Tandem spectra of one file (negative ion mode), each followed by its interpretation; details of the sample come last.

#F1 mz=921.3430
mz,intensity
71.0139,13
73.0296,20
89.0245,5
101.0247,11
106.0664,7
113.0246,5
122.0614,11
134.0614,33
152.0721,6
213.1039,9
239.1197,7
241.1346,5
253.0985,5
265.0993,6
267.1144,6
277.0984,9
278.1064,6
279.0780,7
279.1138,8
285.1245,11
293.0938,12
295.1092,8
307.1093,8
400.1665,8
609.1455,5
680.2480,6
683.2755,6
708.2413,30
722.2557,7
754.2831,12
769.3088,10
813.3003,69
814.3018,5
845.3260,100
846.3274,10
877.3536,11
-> Losses from the precursor: CO2 to 877.3536. Low-mass fragments fit 152.0721 C8H10NO2-, 122.0614 C7H8NO-, 113.0246 C5H5O3-, 106.0664 C7H8N-, 101.0247 C4H5O3-, 73.0296 C3H5O2-, 71.0139 C3H3O2-. Collision energy 27.5.

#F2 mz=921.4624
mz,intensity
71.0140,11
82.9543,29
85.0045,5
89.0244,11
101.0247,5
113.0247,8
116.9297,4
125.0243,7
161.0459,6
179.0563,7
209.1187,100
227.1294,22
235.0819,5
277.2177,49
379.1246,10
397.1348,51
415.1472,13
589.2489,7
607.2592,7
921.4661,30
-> Low-mass fragments fit 161.0459 C6H9O5-, 125.0243 C6H5O3-, 113.0247 C5H5O3-, 101.0247 C4H5O3-, 89.0244 C3H5O3-, 71.0140 C3H3O2-. Collision energy 27.5.

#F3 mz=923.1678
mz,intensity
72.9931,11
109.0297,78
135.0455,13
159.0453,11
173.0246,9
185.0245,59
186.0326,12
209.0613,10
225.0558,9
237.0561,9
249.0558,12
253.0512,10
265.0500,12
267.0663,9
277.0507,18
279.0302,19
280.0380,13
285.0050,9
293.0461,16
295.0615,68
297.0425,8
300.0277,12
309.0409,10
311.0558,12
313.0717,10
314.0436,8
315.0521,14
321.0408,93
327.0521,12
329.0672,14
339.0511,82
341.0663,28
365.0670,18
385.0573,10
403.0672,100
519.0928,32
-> Low-mass fragments fit 109.0297 C6H5O2-, 72.9931 C2HO3-. Collision energy 27.5.

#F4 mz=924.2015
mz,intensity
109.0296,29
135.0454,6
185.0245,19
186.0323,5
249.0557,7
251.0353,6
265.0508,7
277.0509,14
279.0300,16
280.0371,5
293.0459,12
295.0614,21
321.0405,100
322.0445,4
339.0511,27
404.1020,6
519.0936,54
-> Ion formula probably C29H49N7O19P3S-. Estimated probability 0.55. Collision energy 27.5.
Peaks: 109.0296: C6H5O2-
Chance of each structure for C27H46N7O17P3S [M+CH3COO]-: hexanoyl-CoA, CCCCCC(=O)SCCNC(=O)CCNC(=O)C(O)C(C)(C)COP(=O)(O)OP(=O)(O)OCC1OC(n2cnc3c(N)ncnc32)C(O)C1OP(=O)(O)O: 0.32 | something else: 0.68

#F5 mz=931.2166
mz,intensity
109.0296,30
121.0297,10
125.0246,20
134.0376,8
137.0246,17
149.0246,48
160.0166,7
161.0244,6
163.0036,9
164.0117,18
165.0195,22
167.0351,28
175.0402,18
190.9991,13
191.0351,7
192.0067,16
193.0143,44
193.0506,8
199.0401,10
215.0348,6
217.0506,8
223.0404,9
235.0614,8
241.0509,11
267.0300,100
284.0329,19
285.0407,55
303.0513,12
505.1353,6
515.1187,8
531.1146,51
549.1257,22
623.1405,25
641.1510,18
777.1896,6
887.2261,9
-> Low-mass fragments fit 125.0246 C6H5O3-, 109.0296 C6H5O2-. Collision energy 27.5.

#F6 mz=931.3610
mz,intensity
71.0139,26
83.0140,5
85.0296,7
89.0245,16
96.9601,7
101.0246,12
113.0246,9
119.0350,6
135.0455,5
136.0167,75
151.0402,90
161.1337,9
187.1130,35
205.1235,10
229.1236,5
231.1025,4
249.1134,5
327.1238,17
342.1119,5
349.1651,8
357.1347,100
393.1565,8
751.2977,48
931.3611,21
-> Losses from the precursor: C6H12O6 to 751.2977. Low-mass fragments fit 161.1337 C12H17-, 119.0350 C4H7O4-, 113.0246 C5H5O3-, 101.0246 C4H5O3-, 89.0245 C3H5O3-, 85.0296 C4H5O2-, 83.0140 C4H3O2-, 71.0139 C3H3O2-. Collision energy 27.5.

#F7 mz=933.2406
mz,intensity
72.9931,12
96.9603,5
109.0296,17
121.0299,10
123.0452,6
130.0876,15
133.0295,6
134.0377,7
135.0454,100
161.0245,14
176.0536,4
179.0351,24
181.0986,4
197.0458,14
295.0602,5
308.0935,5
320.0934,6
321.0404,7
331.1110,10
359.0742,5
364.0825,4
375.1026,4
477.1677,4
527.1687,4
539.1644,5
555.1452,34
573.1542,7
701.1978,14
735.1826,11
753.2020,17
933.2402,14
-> Low-mass fragments fit 130.0876 C6H12NO2-, 123.0452 C7H7O2-, 109.0296 C6H5O2-, 72.9931 C2HO3-. Collision energy 27.5.

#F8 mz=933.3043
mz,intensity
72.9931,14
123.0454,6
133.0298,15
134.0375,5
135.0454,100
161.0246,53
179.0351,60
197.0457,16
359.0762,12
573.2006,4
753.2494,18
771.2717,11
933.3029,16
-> Ion formula probably C44H53O22-. Estimated probability 0.51. Collision energy 27.5.
Peaks: 72.9931: C2HO3- | 123.0454: C7H7O2- | 133.0298: C8H5O2- | 135.0454: C8H7O2- | 161.0246: C9H5O3- | 179.0351: C9H7O4- | 197.0457: C9H9O5- | 753.2494: C31H45O21- | 771.2717: C35H47O19- | 933.3029: C44H53O22- (precursor)
